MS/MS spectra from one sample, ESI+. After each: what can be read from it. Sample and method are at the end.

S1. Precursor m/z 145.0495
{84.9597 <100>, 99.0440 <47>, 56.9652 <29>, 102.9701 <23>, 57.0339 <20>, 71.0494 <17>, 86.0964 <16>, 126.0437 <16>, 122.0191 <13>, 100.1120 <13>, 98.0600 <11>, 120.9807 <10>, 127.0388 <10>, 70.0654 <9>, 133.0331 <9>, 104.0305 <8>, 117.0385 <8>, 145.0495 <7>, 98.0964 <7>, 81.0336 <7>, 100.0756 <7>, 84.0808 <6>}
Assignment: Mass differences fit CH2O2 to 99.0440, C2H2O3 to 71.0494. Low-mass fragments fit 127.0388 C6H7O3+, 99.0440 C5H7O2+, 81.0336 C5H5O+, 71.0494 C4H7O+, 57.0339 C3H5O+. No formula scored well. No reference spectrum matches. RT 0.6 min.

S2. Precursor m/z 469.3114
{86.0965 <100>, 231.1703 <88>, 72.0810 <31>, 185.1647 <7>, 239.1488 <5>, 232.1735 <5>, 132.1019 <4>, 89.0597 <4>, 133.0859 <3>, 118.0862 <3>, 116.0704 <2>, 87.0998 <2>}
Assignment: Low-mass fragments fit 86.0965 C5H12N+, 72.0810 C4H10N+. Commonly read as 86.0965 (leucine or isoleucine immonium), though other structures fit. Tentative formulas, best first: C21H45N2O9+ (score 0.30, explains 90%). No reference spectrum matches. RT 0.7 min.

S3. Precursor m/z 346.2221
{89.0597 <100> "C4H9O2+", 133.0859 <68>, 239.1489 <64> "C10H23O6+ loss of C7H9N", 72.0810 <36>, 86.0965 <32>, 118.0862 <19>, 183.1128 <18>, 136.0757 <18>, 259.1147 <18>, 201.1232 <12>, 185.1648 <12>, 216.0983 <9>, 177.1120 <9> "C8H17O4+ loss of C9H15NO2", 129.1022 <7>, 73.0650 <6> "C4H9O+", 74.0603 <6>, 105.0658 <6>, 60.0448 <6>, 151.0964 <5> "C6H15O4+ loss of C11H17NO2", 213.1593 <5>, 84.0444 <5>, 84.0808 <5>}
Assignment: Best ion formula, uncertain: C17H32NO6+. This spectrum alone may not be enough to confirm it. (p = 0.65). RT 0.6 min.

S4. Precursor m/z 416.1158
{398.1056 <100> "C15H21NNaO10+ loss of H2O", 217.1183 <100>, 70.0654 <96> "C4H8N+", 89.0597 <63> "C4H9O2+", 416.1154 <46> "precursor", 72.0810 <38> "C4H10N+", 133.0859 <32>, 86.0964 <26> "C5H12N+", 338.0842 <26> "C13H17NNaO8+ loss of C2H6O3", 235.0574 <22> "C10H12NaO5+ loss of C5H11NO6", 295.0783 <20> "C12H16NaO7+ loss of C3H7NO4", 116.0705 <19> "C5H10NO2+", 171.1489 <18>, 218.1213 <15>, 261.1308 <13>, 380.0940 <13>, 356.0958 <11> "C13H19NNaO9+ loss of C2H4O2", 294.0942 <11> "C12H17NNaO6+ loss of C3H6O5", 227.0522 <11> "C8H12NaO6+ loss of C7H11NO5", 73.0285 <10> "C3H5O2+", 320.0739 <10>, 310.0887 <10> "C12H17NNaO7+ loss of C3H6O4"}
Assignment: Ion C15H23NNaO11+, likely [M+Na]+ of C15H23NO11; structure open. This scan alone may not settle the call. (p = 0.87). RT 0.7 min.
Structure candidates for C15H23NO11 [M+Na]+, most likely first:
CC(=O)NC1C(O)CC(O)(C(=O)O)OC1C(OC(C)=O)C(O)COC(C)=O, p=14%
CC(=O)NC1C(O)CC(O)(C(=O)O)OC1C(O)C(COC(C)=O)OC(C)=O, p=5%
CC(=O)NC(C(O)CC(=O)C(=O)O)C(O)C(OC(C)=O)C(O)COC(C)=O, p=4%
CC(=O)NC1C(C(O)C(O)CO)OC(O)(C(=O)O)C(C(C)=O)(C(C)=O)C1O, p=3%
something else, p=74%

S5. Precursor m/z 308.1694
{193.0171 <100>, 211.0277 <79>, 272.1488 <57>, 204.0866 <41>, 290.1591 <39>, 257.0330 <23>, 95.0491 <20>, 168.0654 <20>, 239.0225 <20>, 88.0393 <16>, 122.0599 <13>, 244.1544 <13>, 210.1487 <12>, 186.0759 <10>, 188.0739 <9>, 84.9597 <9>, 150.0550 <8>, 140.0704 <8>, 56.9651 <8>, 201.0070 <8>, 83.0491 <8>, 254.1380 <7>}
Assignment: Mass differences fit H2O to 290.1591, 2 H2O to 272.1488, CH2O2 + H2O to 244.1544. Low-mass fragments fit 122.0599 C7H8NO+, 95.0491 C6H7O+, 88.0393 C3H6NO2+, 83.0491 C5H7O+. No formula scored well. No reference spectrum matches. RT 0.7 min.

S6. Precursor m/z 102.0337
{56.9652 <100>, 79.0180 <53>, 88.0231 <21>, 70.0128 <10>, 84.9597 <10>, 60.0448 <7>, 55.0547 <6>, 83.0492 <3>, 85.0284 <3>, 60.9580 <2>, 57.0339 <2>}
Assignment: No formula scored well. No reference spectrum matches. RT 0.6 min.

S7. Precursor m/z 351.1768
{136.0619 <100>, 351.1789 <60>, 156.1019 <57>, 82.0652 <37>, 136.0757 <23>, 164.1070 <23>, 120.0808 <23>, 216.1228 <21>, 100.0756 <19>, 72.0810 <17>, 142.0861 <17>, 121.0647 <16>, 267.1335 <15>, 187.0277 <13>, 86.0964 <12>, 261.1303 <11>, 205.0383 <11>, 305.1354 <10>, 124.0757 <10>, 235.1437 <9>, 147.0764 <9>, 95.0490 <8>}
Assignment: Mass differences fit C2H6O to 305.1354. Low-mass fragments fit 156.1019 C8H14NO2+, 147.0764 C5H11N2O3+, 142.0861 C7H12NO2+, 136.0757 C8H10NO+, 136.0619 C5H6N5+, 124.0757 C7H10NO+, 121.0647 C8H9O+, 120.0808 C8H10N+, 100.0756 C5H10NO+, 95.0490 C6H7O+, 86.0964 C5H12N+, 82.0652 C5H8N+, 72.0810 C4H10N+. Commonly read as 136.0757 (tyrosine immonium), 136.0619 (protonated adenine), 120.0808 (phenylalanine immonium), though other structures fit. No formula scored well. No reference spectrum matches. RT 0.6 min.

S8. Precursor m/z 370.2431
{89.0597 <100>, 133.0859 <58>, 239.1489 <54>, 86.0965 <23> "C5H12N+", 70.0654 <17> "C4H8N+", 132.1018 <17> "C6H14NO2+", 118.0862 <10> "C5H12NO2+", 147.1167 <10> "C11H15+", 87.0442 <10> "C4H7O2+", 177.1124 <10>, 201.1234 <9> "C9H17N2O3+ loss of C8H15N3O", 72.0811 <9> "C4H10N+", 161.1325 <8> "C12H17+", 109.1013 <8> "C8H13+", 110.0713 <8> "C5H8N3+", 84.0807 <7> "C5H10N+", 114.0915 <7> "C6H12NO+", 135.1169 <6> "C10H15+", 130.0861 <6> "C6H12NO2+", 95.0855 <6> "C7H11+", 256.0904 <6>, 103.0390 <6> "C4H7O3+"}
Assignment: Best ion formula, uncertain: C17H32N5O4+. Another ion of the same compound would help confirm this. (p = 0.67). RT 0.7 min.

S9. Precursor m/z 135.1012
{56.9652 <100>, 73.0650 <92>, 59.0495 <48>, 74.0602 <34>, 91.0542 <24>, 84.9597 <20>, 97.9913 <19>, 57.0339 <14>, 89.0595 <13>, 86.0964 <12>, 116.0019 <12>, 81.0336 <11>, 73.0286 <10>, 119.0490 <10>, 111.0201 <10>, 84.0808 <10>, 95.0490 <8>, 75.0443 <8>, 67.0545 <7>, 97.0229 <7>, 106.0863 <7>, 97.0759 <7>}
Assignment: Mass differences fit C2H6O to 89.0595. Low-mass fragments fit 106.0863 C4H12NO2+, 89.0595 C4H9O2+, 86.0964 C5H12N+, 84.0808 C5H10N+, 75.0443 C3H7O2+, 74.0602 C3H8NO+, 73.0650 C4H9O+, 59.0495 C3H7O+. No formula scored well. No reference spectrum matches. RT 0.7 min.

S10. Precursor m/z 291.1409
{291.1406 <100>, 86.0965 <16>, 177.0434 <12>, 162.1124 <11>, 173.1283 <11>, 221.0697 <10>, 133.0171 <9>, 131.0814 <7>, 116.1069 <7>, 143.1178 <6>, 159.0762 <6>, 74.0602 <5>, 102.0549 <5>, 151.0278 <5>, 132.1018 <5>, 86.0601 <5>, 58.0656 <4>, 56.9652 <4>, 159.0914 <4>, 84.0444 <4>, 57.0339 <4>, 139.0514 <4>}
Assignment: Low-mass fragments fit 162.1124 C7H16NO3+, 159.0762 C6H11N2O3+, 143.1178 C7H15N2O+, 132.1018 C6H14NO2+, 131.0814 C5H11N2O2+, 116.1069 C6H14NO+, 102.0549 C4H8NO2+, 86.0965 C5H12N+, 86.0601 C4H8NO+, 84.0444 C4H6NO+, 74.0602 C3H8NO+, 58.0656 C3H8N+, 57.0339 C3H5O+. Commonly read as 86.0965 (leucine or isoleucine immonium), 84.0444 (glutamate or glutamine fragment), though other structures fit. No formula scored well. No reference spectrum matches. RT 0.6 min.

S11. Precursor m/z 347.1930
{86.0964 <100> "C5H12N+", 216.0979 <65> "C8H14N3O4+ loss of C6H13NO2", 72.0810 <59> "C4H10N+", 89.0597 <49> "C4H9O2+", 201.1232 <44> "C9H17N2O3+ loss of C5H10N2O3", 129.1021 <44> "C6H13N2O+", 74.0602 <43> "C3H8NO+", 105.0658 <43> "C3H9N2O2+", 118.0862 <38> "C5H12NO2+", 188.1044 <37>, 60.0448 <37> "C2H6NO+", 132.1018 <35> "C6H14NO2+", 171.0762 <34> "C7H11N2O3+ loss of C7H16N2O3", 133.0859 <32>, 84.0807 <31> "C5H10N+", 183.1126 <30> "C9H15N2O2+ loss of C5H12N2O4", 239.1499 <30>, 73.0650 <29> "C4H9O+", 329.1785 <23>, 143.0811 <22> "C6H11N2O2+", 129.0657 <22> "C5H9N2O2+", 197.1284 <21> "C10H17N2O2+ loss of C4H10N2O4"}
Assignment: Tentatively Ser-Gln-Ile, CCC(C)C(NC(=O)C(CCC(N)=O)NC(=O)C(N)CO)C(=O)O or a related isomer (C14H26N4O6, [M+H]+). (p = 0.50). RT 0.6 min.
Structure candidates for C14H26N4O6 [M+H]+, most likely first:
Ser-Gln-Ile, CCC(C)C(NC(=O)C(CCC(N)=O)NC(=O)C(N)CO)C(=O)O, p=12%
Gln-Ser-Ile, CCC(C)C(NC(=O)C(CO)NC(=O)C(N)CCC(N)=O)C(=O)O, p=5%
Ser-Gln-Leu, CC(C)CC(NC(=O)C(CCC(N)=O)NC(=O)C(N)CO)C(=O)O, p=4%
Gln-Ser-Leu, CC(C)CC(NC(=O)C(CO)NC(=O)C(N)CCC(N)=O)C(=O)O, p=3%
something else, p=76%

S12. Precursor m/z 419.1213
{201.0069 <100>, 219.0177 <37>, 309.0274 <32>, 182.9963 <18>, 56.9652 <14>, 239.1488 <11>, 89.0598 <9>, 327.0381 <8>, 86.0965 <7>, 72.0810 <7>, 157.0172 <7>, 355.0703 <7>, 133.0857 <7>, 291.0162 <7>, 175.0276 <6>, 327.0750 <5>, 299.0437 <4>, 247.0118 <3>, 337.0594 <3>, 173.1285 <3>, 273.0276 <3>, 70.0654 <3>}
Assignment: Low-mass fragments fit 89.0598 C4H9O2+, 86.0965 C5H12N+, 72.0810 C4H10N+. No formula scored well. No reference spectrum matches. RT 0.7 min.

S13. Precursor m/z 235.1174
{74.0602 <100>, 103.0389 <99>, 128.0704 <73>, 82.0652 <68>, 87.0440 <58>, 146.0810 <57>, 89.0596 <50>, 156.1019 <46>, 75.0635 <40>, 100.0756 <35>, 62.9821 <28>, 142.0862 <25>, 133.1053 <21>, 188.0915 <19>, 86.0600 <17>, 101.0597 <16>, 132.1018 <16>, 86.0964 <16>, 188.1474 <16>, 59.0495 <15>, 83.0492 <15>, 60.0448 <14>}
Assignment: Mass differences fit C6H10O4 to 89.0596. Low-mass fragments fit 156.1019 C8H14NO2+, 142.0862 C7H12NO2+, 132.1018 C6H14NO2+, 103.0389 C4H7O3+, 101.0597 C5H9O2+, 100.0756 C5H10NO+, 89.0596 C4H9O2+, 87.0440 C4H7O2+, 86.0964 C5H12N+, 86.0600 C4H8NO+, 83.0492 C5H7O+, 82.0652 C5H8N+, 74.0602 C3H8NO+, 60.0448 C2H6NO+, 59.0495 C3H7O+. Commonly read as 89.0596 (polyethylene glycol unit), 86.0964 (leucine or isoleucine immonium), though other structures fit. No formula scored well. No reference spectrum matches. RT 0.7 min.

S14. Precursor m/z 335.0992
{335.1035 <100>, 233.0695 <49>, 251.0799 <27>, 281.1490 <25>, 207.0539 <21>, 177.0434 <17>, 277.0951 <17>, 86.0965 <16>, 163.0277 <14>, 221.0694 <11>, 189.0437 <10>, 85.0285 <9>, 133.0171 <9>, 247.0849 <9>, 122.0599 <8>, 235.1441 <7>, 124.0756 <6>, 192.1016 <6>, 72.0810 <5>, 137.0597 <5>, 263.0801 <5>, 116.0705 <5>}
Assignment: Likely metal adduct ion. (p = 0.61). RT 0.7 min.

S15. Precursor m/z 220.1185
{60.0448 <100> "C2H6NO+ loss of C7H12O4", 132.1018 <77> "C6H14NO2+ loss of C3H4O3", 86.0965 <61> "C5H12N+ loss of C4H6O5", 173.1281 <43>, 139.0515 <33>, 136.0617 <30>, 220.1183 <26> "precursor", 84.9597 <15>, 56.9652 <15>, 149.0121 <12>, 193.0168 <11>, 87.0441 <11> "C4H7O2+ loss of C5H11NO3", 211.0280 <8>, 133.1055 <8>, 174.1318 <7>, 160.0968 <7> "C7H14NO3+ loss of C2H4O2", 201.1226 <7>, 87.0554 <6>, 137.0460 <6>, 131.0016 <6>, 74.0602 <6> "C3H8NO+ loss of C6H10O4", 127.0389 <5> "C6H7O3+ loss of C3H11NO2"}
Assignment: Ion C9H18NO5+, likely [M+H]+ of C9H17NO5; structure open. Likely class: Carboxylic acids and derivatives. (p = 0.83). RT 0.7 min.

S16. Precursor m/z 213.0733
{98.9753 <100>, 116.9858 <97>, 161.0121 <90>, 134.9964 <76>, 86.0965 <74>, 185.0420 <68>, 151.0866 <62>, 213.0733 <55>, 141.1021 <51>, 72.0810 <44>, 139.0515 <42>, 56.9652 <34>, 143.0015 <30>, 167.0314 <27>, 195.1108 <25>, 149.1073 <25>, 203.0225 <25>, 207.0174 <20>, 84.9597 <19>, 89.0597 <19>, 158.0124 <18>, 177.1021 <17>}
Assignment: Mass differences fit C2H4 to 185.0420, C2H6O to 167.0314. Low-mass fragments fit 89.0597 C4H9O2+. Commonly read as 89.0597 (polyethylene glycol unit), though other structures fit. No formula scored well. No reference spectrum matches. RT 0.7 min.

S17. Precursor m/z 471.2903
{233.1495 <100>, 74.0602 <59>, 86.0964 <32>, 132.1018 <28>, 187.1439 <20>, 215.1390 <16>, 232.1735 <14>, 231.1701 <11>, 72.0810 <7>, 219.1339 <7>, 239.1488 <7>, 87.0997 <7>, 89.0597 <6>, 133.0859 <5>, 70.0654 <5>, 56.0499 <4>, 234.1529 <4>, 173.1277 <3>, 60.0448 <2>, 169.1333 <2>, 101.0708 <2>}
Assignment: Tentative formulas, best first: C20H43N2O10+ (score 0.56, explains 88%); C24H43N2O5S+ (score 0.08, explains 93%). Under C20H43N2O10+: fragment formulas: 239.1488 C10H23O6+, 233.1495 C10H21N2O4+, 231.1701 C11H23N2O3+, 219.1339 C9H19N2O4+, 215.1390 C10H19N2O3+, 187.1439 C9H19N2O2+, 132.1018 C6H14NO2+, 89.0597 C4H9O2+, 86.0964 C5H12N+, 74.0602 C3H8NO+, 72.0810 C4H10N+, 70.0654 C4H8N+, 56.0499 C3H6N+. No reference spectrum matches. RT 0.6 min.

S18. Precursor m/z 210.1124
{164.0706 <100> "C9H10NO2+ loss of C2H6O", 139.0515 <26>, 210.1121 <20> "precursor", 56.9652 <17>, 162.9914 <10>, 187.0277 <9>, 150.0549 <7> "C8H8NO2+ loss of C3H8O", 205.0388 <6>, 111.0919 <6>, 165.0742 <5>, 126.0439 <4>, 144.9809 <4>, 110.0838 <4>, 81.0336 <4>, 168.0657 <4>, 86.0964 <3>, 87.0441 <3>, 164.1066 <3>, 165.0072 <3>, 148.0569 <3>, 186.9648 <3>, 161.0486 <3>}
Assignment: Ion C11H16NO3+, likely [M+H]+ of C11H15NO3; structure open. (p = 0.83). RT 0.7 min.

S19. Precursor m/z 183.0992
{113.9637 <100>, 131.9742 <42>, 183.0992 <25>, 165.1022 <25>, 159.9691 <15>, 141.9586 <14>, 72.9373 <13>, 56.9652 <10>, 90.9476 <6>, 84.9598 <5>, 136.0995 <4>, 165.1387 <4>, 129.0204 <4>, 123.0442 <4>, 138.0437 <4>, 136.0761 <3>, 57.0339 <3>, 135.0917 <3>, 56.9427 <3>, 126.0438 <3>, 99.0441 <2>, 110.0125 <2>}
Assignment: Likely inorganic or metal-containing ion. (p = 0.80). RT 0.7 min.

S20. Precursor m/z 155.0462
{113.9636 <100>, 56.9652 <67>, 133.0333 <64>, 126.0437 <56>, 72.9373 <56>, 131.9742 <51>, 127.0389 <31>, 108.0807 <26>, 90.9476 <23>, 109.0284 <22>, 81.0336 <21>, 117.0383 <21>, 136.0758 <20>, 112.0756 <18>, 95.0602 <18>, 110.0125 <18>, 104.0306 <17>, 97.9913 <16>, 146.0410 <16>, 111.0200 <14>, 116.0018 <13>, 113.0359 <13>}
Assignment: Mass differences fit C2H2O to 113.0359. Low-mass fragments fit 127.0389 C6H7O3+, 109.0284 C6H5O2+, 95.0602 C5H7N2+, 81.0336 C5H5O+. No formula scored well. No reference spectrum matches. RT 0.7 min.

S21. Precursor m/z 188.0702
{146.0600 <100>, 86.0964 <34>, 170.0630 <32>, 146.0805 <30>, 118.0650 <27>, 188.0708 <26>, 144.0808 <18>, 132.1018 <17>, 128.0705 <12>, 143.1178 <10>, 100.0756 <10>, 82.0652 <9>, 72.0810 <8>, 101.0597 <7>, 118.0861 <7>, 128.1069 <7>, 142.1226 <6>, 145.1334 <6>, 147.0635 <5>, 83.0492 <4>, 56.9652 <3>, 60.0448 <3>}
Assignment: Ion formula C11H10NO2+; adduct and structure open. RT 0.7 min.

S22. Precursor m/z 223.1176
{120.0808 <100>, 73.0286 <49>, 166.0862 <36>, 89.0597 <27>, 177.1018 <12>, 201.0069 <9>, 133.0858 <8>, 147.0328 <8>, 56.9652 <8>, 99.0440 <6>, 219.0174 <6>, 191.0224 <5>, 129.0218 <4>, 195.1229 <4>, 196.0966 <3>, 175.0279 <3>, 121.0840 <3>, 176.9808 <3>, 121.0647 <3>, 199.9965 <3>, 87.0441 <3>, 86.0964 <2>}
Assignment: Low-mass fragments fit 120.0808 C8H10N+, 89.0597 C4H9O2+, 73.0286 C3H5O2+. Commonly read as 120.0808 (phenylalanine immonium), 89.0597 (polyethylene glycol unit), though other structures fit. No formula scored well. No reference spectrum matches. RT 0.8 min.

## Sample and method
Sample origin: Homo sapiens
Instrument: Q Exactive
Study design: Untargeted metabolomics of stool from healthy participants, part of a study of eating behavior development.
Clinical group: healthy
Method: C18 RP-UHPLC, Q Exactive, positive mode
Material: stool
Extract: ethanol-water (9:1)
Title: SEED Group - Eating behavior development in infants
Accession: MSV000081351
